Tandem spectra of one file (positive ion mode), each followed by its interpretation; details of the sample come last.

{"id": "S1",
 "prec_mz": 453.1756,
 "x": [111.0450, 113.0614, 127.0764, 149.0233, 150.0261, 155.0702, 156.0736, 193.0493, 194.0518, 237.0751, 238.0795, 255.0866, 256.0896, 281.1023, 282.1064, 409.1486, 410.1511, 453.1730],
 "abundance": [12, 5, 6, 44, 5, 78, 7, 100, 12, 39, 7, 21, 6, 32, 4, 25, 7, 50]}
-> [M+H]+ of C22H28O10; a weak lead is O=C1CCCCC(=O)OCCOCCOC(=O)c2cccc(c2)C(=O)OCCOCCO1 or something close to it. (p = 0.51). It comes off at 5.5 min.
Peak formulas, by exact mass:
111.0450 = C6H7O2+
127.0764 = C7H11O2+
149.0233 = C8H5O3+
155.0702 = C8H11O3+
193.0493 = C10H9O4+
237.0751 = C12H13O5+
255.0866 = C12H15O6+
281.1023 = C14H17O6+
409.1486 = C20H25O9+
453.1730 = C22H29O10+ (precursor)
Candidates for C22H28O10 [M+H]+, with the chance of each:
O=C1CCCCC(=O)OCCOCCOC(=O)c2ccccc2C(=O)OCCOCCO1: 30%
O=C1CCCCC(=O)OCCOCCOC(=O)c2cccc(c2)C(=O)OCCOCCO1: 23%
O=C1CCCCC(=O)OCCOCCOC(=O)c2ccc(cc2)C(=O)OCCOCCO1 (in silico): 3%
none of these: 44%

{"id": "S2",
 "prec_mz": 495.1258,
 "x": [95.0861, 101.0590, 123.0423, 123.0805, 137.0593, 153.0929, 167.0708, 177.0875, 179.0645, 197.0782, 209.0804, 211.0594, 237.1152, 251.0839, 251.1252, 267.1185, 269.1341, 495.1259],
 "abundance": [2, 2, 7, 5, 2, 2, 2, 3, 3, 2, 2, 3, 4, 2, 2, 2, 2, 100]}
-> Ion formula probably C24H24NaO10+. It comes off at 5.6 min.

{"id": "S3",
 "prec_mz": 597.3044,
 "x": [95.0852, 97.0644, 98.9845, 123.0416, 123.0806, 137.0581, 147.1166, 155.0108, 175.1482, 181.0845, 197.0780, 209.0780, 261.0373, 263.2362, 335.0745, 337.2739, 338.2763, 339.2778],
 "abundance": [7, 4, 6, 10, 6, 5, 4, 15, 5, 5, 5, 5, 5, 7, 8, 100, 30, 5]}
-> A weak lead: LPI 18:2, C27H49O12P, [M+H]+. (p = 0.57). It comes off at 6.6 min.
Peak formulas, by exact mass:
95.0852 = C7H11+
97.0644 = C6H9O+
98.9845 = H4O4P+
147.1166 = C11H15+
155.0108 = C3H8O5P+
175.1482 = C13H19+
261.0373 = C6H14O9P+
335.0745 = C9H20O11P+
337.2739 = C21H37O3+

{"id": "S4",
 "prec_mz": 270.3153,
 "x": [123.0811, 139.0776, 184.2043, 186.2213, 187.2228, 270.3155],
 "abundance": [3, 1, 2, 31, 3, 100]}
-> The ion is C18H40N+. A better scan would help confirm this. (p = 0.96). It comes off at 6.7 min.
Peak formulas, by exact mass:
186.2213 = C12H28N+
270.3155 = C18H40N+ (precursor)

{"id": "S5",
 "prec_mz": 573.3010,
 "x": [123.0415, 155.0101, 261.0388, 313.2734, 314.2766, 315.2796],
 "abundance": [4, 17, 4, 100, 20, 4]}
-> Likely the lipid LPI 16:0 (C25H49O12P, [M+H]+). (p = 0.87). It comes off at 6.8 min.
Peak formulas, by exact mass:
155.0101 = C3H8O5P+
313.2734 = C19H37O3+

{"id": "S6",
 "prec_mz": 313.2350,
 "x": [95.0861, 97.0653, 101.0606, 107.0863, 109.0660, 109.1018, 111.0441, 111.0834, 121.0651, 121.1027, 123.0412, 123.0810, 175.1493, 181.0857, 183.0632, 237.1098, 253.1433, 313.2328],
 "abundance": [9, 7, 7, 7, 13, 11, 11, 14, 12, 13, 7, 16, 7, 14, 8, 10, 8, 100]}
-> Small ions: 111.0441 C6H7O2+, 109.1018 C8H13+, 97.0653 C6H9O+, 95.0861 C7H11+. No confident formula. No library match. It comes off at 7.0 min.

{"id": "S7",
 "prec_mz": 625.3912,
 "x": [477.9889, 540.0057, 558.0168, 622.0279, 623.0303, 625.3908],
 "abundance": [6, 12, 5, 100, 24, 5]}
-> The ion is C32H58NaO10+. This ion alone may not settle the call. Some main peaks are unassigned, so the spectrum may be mixed. It comes off at 7.2 min.

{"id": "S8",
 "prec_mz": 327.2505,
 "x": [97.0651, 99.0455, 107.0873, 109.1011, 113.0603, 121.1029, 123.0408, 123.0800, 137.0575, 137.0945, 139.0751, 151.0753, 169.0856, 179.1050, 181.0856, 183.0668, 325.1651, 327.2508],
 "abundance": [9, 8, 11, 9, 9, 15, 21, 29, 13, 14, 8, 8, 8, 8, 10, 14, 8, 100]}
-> Small ions: 113.0603 C6H9O2+, 109.1011 C8H13+, 97.0651 C6H9O+. No confident formula. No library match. It comes off at 7.5 min.

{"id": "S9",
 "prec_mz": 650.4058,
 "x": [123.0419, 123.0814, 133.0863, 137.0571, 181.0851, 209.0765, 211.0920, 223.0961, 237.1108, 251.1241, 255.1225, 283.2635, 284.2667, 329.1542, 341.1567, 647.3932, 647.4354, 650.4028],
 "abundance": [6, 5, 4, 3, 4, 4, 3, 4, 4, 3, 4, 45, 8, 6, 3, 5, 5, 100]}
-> Small ions: 133.0863 C6H13O3+. No confident formula. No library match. It comes off at 8.2 min.

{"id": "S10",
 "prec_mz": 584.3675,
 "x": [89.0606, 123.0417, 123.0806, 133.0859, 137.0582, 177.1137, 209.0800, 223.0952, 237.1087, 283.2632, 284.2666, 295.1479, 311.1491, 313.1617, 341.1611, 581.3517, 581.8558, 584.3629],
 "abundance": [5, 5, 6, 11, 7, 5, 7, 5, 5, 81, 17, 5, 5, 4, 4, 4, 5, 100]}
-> Small ions: 133.0859 C6H13O3+. No confident formula. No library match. It comes off at 8.3 min.

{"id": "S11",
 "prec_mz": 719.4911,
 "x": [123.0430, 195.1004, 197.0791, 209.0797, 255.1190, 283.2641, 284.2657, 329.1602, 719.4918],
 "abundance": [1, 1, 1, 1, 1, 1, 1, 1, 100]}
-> Ion formula probably C36H72NaO12+. This ion alone may not settle the call. (p = 0.67). It comes off at 8.7 min.
Peak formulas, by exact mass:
195.1004 = C9H16NaO3+
197.0791 = C8H14NaO4+
283.2641 = C18H35O2+
329.1602 = C16H25O7+
719.4918 = C36H72NaO12+ (precursor)

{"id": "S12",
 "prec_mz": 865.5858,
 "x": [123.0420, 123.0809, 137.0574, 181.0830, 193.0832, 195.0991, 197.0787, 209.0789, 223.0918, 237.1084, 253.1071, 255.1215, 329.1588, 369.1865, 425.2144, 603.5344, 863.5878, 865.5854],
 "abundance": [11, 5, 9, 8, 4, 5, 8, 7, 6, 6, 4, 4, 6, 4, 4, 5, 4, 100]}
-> No confident formula. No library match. It comes off at 9.0 min.

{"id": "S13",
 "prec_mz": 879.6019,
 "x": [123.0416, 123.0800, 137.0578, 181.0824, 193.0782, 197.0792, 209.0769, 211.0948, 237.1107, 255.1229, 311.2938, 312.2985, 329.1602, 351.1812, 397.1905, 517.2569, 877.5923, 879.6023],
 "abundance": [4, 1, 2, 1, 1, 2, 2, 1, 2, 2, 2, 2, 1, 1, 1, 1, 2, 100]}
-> Ion formula probably C46H88N4NaO6S2+. This ion alone may not settle the call. (p = 0.50). It comes off at 9.3 min.
Peak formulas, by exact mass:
137.0578 = C6H10NaO2+
193.0782 = C8H14N2NaS+
209.0769 = C6H13N2O6+
879.6023 = C46H88N4NaO6S2+ (precursor)

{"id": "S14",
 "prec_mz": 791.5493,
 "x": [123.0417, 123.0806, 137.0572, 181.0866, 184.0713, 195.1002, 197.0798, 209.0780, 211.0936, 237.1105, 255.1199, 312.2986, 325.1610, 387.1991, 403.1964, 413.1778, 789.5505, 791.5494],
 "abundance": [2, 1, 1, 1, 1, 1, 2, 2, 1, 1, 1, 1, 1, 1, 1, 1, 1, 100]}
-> No confident formula. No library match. It comes off at 9.3 min.

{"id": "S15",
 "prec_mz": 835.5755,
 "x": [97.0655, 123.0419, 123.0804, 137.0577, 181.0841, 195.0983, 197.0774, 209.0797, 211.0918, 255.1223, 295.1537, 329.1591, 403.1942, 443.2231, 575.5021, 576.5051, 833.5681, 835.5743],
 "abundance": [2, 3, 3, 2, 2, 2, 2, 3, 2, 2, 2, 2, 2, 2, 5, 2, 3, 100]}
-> Small ions: 97.0655 C6H9O+. No confident formula. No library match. It comes off at 9.3 min.

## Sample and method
Source given for the study: food metagenome
Mass spectrometer: maXis
Extract: ethanol
Material: food and beverage
Method: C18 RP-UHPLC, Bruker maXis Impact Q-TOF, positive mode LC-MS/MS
Project: Global Foodomics dataset 3500
